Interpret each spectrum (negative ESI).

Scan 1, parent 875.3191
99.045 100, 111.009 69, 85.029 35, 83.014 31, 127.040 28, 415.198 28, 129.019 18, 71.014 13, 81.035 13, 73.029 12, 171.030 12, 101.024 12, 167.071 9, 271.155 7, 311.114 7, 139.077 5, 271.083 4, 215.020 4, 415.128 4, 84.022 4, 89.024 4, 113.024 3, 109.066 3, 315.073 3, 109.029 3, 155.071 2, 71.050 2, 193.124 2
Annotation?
By mass alone: 171.030 C7H7O5-, 167.071 C9H11O3-, 129.019 C5H5O4-, 127.040 C6H7O3-, 111.009 C5H3O3-, 101.024 C4H5O3-, 99.045 C5H7O2-, 85.029 C4H5O2-, 83.014 C4H3O2-, 81.035 C5H5O-, 73.029 C3H5O2-, 71.014 C3H3O2-. No confident formula. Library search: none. Energy setting: 27.5.

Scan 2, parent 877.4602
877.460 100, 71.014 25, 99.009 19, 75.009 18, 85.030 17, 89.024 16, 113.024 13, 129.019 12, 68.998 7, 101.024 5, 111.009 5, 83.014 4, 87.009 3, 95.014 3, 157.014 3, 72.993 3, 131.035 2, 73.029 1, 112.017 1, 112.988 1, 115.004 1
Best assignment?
Likely formula C46H70O16 ([M-H]-, ion C46H69O16-). Energy setting: 27.5.
Peak assignments: m/z 68.998 C3HO2-; m/z 71.014 C3H3O2-; m/z 72.993 C2HO3-; m/z 73.029 C3H5O2-; m/z 75.009 C2H3O3-; m/z 83.014 C4H3O2-; m/z 85.030 C4H5O2-; m/z 87.009 C3H3O3-; m/z 89.024 C3H5O3-; m/z 95.014 C5H3O2-; m/z 99.009 C4H3O3-; m/z 101.024 C4H5O3-; m/z 111.009 C5H3O3-; m/z 113.024 C5H5O3-; m/z 129.019 C5H5O4-; m/z 131.035 C5H7O4-; m/z 157.014 C6H5O5-; m/z 877.460 precursor

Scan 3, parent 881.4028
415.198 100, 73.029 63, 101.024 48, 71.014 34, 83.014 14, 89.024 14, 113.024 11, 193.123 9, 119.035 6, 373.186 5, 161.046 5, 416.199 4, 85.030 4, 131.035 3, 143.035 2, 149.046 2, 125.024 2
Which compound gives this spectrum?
Best ion formula, uncertain: C40H65O21-. Energy setting: 27.5.
Peak assignments: m/z 71.014 C3H3O2-; m/z 73.029 C3H5O2-; m/z 83.014 C4H3O2-; m/z 89.024 C3H5O3-; m/z 101.024 C4H5O3-; m/z 113.024 C5H5O3-; m/z 119.035 C4H7O4-; m/z 161.046 C6H9O5-; m/z 193.123 C12H17O2-; m/z 373.186 C18H29O8-; m/z 415.198 C20H31O9-

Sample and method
Source given for the study: Glycine max
MS platform: Q Exactive
Data set: Reference metabolome of Glycine max, several tissues, redundant spectra removed
